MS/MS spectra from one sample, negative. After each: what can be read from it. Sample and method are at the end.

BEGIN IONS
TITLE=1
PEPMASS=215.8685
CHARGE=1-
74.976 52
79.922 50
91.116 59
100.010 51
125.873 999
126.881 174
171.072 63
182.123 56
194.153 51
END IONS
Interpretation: Reads as inorganic or metal-containing ion. A better scan would help confirm this. Eluted at 160 s. Energy setting: 35.

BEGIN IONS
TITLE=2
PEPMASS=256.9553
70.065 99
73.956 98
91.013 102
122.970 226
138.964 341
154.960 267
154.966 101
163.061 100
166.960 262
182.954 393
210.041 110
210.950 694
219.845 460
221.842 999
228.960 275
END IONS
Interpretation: Reads as inorganic or metal-containing ion. Eluted at 160 s. Energy setting: 35.

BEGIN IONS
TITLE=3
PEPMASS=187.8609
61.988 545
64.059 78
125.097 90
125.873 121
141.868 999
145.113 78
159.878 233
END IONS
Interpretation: Reads as inorganic or metal-containing ion. Eluted at 160 s. Energy setting: 35.

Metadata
Sample origin: Vibrio cholerae
Mass spectrometer: Thermo Fusion Orbitrap
Strain: N16961 background
Material: bacterial cells
Method: rp neg
Sample: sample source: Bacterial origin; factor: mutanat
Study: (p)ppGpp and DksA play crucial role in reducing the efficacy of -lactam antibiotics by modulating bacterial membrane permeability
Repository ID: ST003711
